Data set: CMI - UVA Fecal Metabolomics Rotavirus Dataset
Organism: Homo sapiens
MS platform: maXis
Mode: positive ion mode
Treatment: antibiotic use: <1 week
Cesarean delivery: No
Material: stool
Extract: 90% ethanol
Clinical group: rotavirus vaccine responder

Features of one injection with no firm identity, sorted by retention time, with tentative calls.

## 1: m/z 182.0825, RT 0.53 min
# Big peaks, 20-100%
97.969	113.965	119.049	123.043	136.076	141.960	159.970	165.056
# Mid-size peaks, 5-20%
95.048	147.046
Composition C9H12NO3+; not identified further. A better scan would help confirm this.

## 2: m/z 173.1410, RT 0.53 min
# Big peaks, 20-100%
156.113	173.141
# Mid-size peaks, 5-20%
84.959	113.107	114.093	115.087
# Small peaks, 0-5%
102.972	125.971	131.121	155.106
C7H17N4O+; most likely C7H16N4O as [M+H]+. No structure assigned. A better scan would help confirm this. Confidence 0.89.
Possible structures for C7H16N4O [M+H]+ (probability): Acetylagmatine, CC(=O)NCCCCNC(=N)N: 17%; none of these: 83%
Peak formulas, by exact mass: m/z 113.107 C6H13N2+ loss of CH4N2O; m/z 115.087 C5H11N2O+ loss of C2H6N2; m/z 156.113 C7H14N3O+ loss of NH3; m/z 173.141 precursor

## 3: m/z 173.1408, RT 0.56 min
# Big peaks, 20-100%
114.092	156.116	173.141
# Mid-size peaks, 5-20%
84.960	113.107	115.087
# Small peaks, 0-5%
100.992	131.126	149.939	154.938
C7H17N4O+; most likely C7H16N4O as [M+H]+. No structure assigned.

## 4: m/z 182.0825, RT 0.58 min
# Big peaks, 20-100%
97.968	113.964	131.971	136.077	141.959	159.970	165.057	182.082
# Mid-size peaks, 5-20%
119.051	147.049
[M+H]+ of C9H11NO3, probably Tyrosine, NC(Cc1ccc(O)cc1)C(=O)O. Much of the strong signal is not assigned to this ion.

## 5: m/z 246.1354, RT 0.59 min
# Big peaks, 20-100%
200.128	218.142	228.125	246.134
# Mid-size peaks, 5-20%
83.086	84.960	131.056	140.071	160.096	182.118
Tentative composition C11H20NO5+. Confidence 0.61.
Peak formulas, by exact mass: m/z 83.086 C6H11+; m/z 140.071 C7H10NO2+; m/z 182.118 C10H16NO2+ loss of CH2O2 + H2O; m/z 200.128 C10H18NO3+ loss of CH2O2; m/z 228.125 C11H18NO4+ loss of H2O; m/z 246.134 precursor

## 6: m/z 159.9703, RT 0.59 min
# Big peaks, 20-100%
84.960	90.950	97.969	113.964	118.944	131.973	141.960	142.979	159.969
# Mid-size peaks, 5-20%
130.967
Reads as inorganic or metal-containing ion. Confidence 0.65.

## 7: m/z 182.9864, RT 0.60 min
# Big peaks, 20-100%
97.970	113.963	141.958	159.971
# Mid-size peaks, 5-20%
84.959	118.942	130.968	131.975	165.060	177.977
Reads as inorganic or metal-containing ion. Confidence 0.80.

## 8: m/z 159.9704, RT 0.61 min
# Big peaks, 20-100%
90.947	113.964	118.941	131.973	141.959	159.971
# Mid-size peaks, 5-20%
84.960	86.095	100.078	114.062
Tentative composition C4H2NO4S+.

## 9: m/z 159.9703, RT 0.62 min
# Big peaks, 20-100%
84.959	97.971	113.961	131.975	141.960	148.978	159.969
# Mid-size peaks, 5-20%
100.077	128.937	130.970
Precursor loses H2O to 141.960, CO to 131.975.

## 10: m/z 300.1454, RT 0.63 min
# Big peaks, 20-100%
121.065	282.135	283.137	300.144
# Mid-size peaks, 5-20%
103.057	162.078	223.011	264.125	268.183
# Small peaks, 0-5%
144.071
C14H22NO6+; most likely C14H21NO6 as [M+H]+. No structure assigned. A better scan would help confirm this. Confidence 0.74.
Peak formulas, by exact mass: m/z 121.065 C8H9O+; m/z 162.078 C6H12NO4+; m/z 264.125 C14H18NO4+ loss of 2 H2O; m/z 282.135 C14H20NO5+ loss of H2O; m/z 300.144 precursor

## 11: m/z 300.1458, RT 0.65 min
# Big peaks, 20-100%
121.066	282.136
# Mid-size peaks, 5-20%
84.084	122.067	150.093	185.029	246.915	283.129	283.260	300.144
C14H22NO6+; most likely C14H21NO6 as [M+H]+. No structure assigned. A better scan would help confirm this. Confidence 0.73.
Peak formulas, by exact mass: m/z 121.066 C8H9O+; m/z 150.093 C9H12NO+; m/z 282.136 C14H20NO5+ loss of H2O; m/z 300.144 precursor

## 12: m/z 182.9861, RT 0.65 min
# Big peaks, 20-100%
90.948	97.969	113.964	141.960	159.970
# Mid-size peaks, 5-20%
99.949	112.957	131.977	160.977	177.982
Reads as inorganic or metal-containing ion. Confidence 0.80.

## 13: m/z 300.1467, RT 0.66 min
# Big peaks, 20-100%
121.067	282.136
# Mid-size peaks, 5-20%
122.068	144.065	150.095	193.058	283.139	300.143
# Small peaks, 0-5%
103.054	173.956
C14H22NO6+; most likely C14H21NO6 as [M+H]+. No structure assigned. A better scan would help confirm this. Confidence 0.73.
Peak formulas, by exact mass: m/z 103.054 C8H7+; m/z 282.136 C14H20NO5+ loss of H2O; m/z 300.143 precursor

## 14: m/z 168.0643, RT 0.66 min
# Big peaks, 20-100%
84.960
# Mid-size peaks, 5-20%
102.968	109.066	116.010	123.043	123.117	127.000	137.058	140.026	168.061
Tentative composition C6H11NNaO3+. This ion alone may not settle the call. Much of the strong signal is not assigned to this ion.

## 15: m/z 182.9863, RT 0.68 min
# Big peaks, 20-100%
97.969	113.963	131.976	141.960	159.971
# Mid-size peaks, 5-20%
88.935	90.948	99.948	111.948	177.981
Reads as inorganic or metal-containing ion. Confidence 0.80.

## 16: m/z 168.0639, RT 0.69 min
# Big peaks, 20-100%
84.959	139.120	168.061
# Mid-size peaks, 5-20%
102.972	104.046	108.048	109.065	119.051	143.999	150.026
Composition C6H11NNaO3+; not identified further. This ion alone may not settle the call. Much of the strong signal is not assigned to this ion.

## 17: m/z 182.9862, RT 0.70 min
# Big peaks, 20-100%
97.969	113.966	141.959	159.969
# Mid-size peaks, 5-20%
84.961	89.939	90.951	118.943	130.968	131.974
Reads as inorganic or metal-containing ion. Confidence 0.80.

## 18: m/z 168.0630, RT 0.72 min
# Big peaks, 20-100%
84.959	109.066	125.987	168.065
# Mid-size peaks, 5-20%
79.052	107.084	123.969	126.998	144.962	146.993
Tentative composition C6H11NNaO3+. This ion alone may not settle the call. Much of the strong signal is not assigned to this ion.

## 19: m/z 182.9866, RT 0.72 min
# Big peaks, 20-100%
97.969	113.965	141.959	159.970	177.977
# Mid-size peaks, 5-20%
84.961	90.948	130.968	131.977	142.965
Reads as inorganic or metal-containing ion. Confidence 0.80.

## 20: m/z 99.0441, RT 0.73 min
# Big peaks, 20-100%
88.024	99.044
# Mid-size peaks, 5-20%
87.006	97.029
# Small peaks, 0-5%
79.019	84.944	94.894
Tentative composition C5H7O2+.

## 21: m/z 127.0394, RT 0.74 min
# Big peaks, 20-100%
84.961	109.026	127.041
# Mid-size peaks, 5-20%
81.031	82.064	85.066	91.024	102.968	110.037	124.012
Composition C6H7O3+; not identified further. A better scan would help confirm this. Much of the strong signal is not assigned to this ion.

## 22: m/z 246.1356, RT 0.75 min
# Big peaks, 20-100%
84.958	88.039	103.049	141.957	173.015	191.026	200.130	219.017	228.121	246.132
Precursor loses CH2O2 to 200.130. By mass alone: 88.039 C3H6NO2+.

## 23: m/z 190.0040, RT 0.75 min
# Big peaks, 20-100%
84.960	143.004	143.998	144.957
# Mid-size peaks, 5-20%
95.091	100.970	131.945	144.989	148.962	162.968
Reads as inorganic or metal-containing ion. A better scan would help confirm this. Confidence 0.74.

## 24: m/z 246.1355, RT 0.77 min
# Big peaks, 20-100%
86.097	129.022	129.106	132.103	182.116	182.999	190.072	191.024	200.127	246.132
By mass alone: 132.103 C6H14NO2+, 86.097 C5H12N+.

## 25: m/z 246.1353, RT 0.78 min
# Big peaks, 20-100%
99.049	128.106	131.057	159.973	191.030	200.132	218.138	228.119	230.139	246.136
Tentative composition C11H20NO5+. A better scan would help confirm this. Much of the strong signal is not assigned to this ion.

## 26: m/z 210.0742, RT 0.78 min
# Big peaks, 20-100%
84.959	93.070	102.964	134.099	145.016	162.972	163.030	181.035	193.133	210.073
Not annotated.

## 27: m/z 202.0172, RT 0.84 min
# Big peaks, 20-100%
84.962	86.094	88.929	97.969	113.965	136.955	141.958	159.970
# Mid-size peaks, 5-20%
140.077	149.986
Reads as inorganic or metal-containing ion. Confidence 0.65.

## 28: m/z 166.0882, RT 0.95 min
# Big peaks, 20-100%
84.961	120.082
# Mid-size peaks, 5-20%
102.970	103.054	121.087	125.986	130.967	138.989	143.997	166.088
Precursor loses CH2O2 to 120.082. By mass alone: 120.082 C8H10N+.

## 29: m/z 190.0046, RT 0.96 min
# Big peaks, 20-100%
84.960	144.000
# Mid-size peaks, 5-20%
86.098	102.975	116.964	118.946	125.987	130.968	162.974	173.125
Precursor loses CH2O2 to 144.000.

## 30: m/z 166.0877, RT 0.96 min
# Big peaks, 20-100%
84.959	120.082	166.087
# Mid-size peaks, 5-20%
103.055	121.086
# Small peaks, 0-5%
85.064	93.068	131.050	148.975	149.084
[M+H]+ of C9H11NO2, probably Phenylalanine, NC(Cc1ccccc1)C(=O)O. A better scan would help confirm this. Confidence 0.74.
Possible structures for C9H11NO2 [M+H]+ (probability): Phenylalanine, NC(Cc1ccccc1)C(=O)O: 74%; none of these: 26%
Peak formulas, by exact mass: m/z 85.064 C5H9O+ loss of C4H3NO; m/z 103.055 C8H7+ loss of CH5NO2; m/z 120.082 C8H10N+ phenylalanine immonium; m/z 166.087 precursor

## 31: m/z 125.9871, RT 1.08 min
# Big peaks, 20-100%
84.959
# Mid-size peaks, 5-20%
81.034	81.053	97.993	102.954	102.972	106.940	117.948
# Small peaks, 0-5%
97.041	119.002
Reads as inorganic or metal-containing ion. Confidence 0.80.

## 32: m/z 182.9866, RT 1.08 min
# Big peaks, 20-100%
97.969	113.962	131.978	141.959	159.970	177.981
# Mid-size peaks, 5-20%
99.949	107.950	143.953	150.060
Reads as inorganic or metal-containing ion. Confidence 0.80.

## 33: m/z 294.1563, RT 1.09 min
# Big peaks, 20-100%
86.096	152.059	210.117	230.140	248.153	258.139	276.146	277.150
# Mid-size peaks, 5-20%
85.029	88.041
C12H24NO7+; most likely C12H23NO7 as [M+H]+. No structure assigned.

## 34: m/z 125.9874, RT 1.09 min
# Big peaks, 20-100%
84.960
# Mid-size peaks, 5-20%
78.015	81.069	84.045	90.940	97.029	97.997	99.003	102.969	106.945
Reads as inorganic or metal-containing ion. Confidence 0.80.
